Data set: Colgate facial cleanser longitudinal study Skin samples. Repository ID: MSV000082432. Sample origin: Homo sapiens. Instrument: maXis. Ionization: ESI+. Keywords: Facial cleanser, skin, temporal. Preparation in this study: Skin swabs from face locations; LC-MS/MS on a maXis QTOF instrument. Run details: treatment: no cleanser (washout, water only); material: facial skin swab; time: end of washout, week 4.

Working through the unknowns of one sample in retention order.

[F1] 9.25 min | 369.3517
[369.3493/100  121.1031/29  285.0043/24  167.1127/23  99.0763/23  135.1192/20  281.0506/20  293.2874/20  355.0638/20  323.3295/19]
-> Ion formula C27H45+; adduct and structure open. A better scan would help confirm this. Much of the strong signal is not assigned to this ion.

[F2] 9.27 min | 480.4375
[226.2157/100[C14H28NO+]  244.2291/30  245.2255/12[C18H29+]  227.2214/11  255.2323/6[C16H31O2+]  211.1278/4  228.2410/4  421.3985/4  98.9755/3  338.2695/3]
-> Tentative composition C30H58NO3+. A better scan would help confirm this.

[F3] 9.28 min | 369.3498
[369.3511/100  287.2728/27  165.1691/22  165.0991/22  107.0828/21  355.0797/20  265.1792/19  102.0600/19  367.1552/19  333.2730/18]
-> Tentative composition C27H45+. A better scan would help confirm this. Much of the strong signal is not assigned to this ion.

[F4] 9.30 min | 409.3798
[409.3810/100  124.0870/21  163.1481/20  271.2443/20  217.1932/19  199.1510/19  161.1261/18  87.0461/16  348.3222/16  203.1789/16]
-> Tentative composition C30H49+. A better scan would help confirm this. Much of the strong signal is not assigned to this ion.

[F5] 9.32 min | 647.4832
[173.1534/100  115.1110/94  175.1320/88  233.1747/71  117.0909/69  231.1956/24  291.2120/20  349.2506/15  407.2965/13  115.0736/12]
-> Formula candidates: C34H67N2O9+, score 0.17. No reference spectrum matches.

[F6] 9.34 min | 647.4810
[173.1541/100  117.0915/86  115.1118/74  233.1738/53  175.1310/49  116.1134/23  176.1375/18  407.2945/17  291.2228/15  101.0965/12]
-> Low-mass fragments fit 173.1541 C10H21O2+, 117.0915 C6H13O2+. No confident formula. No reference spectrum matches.

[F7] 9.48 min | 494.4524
[226.2154/100[C14H28NO+]  244.2273/41[C14H30NO2+]  227.2239/24  494.4509/21[C31H60NO3+ precursor]  254.2454/20[C16H32NO+]  123.0777/19  97.0622/16  136.0236/15  113.0528/14  172.8597/14]
-> Tentative composition C31H60NO3+. A better scan would help confirm this.

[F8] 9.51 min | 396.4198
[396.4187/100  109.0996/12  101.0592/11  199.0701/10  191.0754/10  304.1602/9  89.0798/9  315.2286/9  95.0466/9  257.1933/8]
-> Tentative composition C26H54NO+. A better scan would help confirm this.

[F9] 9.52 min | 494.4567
[226.2145/100[C14H28NO+]  244.2251/64[C14H30NO2+]  254.2493/30  227.2187/15  494.4531/15[C31H60NO3+ precursor]  245.2256/14  255.2565/8  272.2577/8[C16H34NO2+]  477.2862/7  215.1257/6]
-> Tentatively the lipid Cer 31:2;O2 (C31H59NO3, [M+H]+).

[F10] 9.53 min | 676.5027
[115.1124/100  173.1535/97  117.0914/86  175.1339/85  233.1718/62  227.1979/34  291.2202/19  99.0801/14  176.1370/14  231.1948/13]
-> Low-mass fragments fit 117.0914 C6H13O2+, 115.1124 C7H15O+. No confident formula. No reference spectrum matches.

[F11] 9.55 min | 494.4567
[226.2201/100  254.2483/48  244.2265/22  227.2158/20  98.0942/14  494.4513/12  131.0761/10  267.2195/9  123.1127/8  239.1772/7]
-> Tentative composition C31H60NO3+. A better scan would help confirm this. Much of the strong signal is not assigned to this ion.

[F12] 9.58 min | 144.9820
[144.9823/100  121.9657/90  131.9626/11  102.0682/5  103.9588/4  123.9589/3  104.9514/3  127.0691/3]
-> Likely inorganic or metal-containing ion.

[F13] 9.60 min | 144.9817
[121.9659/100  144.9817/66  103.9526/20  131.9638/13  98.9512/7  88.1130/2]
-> Tentative composition C5H2N2NaS+. A better scan would help confirm this. Much of the strong signal is not assigned to this ion.

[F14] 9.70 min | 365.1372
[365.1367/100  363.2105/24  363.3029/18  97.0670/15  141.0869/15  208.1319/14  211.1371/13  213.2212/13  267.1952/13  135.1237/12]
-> Tentative composition C20H22NaO5+. This ion alone may not settle the call.

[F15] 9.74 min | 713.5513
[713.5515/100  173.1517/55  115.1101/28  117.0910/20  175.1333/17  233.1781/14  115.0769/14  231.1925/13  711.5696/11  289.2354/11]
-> No confident formula. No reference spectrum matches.

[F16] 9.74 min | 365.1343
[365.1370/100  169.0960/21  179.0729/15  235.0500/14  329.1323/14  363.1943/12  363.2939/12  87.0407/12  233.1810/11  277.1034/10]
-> Tentative composition C20H22NaO5+. This ion alone may not settle the call.

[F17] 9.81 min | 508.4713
[226.2152/100[C14H28NO+]  244.2249/40[C14H30NO2+]  227.2175/19  282.2766/9[C18H36NO+]  254.2437/8  508.4763/7[C32H62NO3+ precursor]  245.2319/7  272.2788/3  142.9396/3  243.2342/3]
-> Tentative composition C32H62NO3+. A better scan would help confirm this.

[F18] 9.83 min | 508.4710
[226.2156/100[C14H28NO+]  244.2250/58[C14H30NO2+]  254.2446/34  227.2196/18  245.2279/12  508.4683/11[C32H62NO3+ precursor]  272.2538/6  282.2810/5  142.9372/4  228.2140/4]
-> Tentative composition C32H62NO3+. A better scan would help confirm this.

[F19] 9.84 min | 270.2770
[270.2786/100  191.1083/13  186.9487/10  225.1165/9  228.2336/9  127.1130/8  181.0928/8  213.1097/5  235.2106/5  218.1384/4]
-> Tentative composition C17H36NO+. A better scan would help confirm this.

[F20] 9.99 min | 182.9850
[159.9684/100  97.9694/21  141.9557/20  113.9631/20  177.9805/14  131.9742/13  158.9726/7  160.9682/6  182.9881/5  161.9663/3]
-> Likely inorganic or metal-containing ion.

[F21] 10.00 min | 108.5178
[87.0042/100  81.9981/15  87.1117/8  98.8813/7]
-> Likely inorganic or metal-containing ion. A better scan would help confirm this.

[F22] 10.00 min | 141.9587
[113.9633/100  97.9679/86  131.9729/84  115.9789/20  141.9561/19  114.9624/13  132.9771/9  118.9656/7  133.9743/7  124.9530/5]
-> Likely inorganic or metal-containing ion.
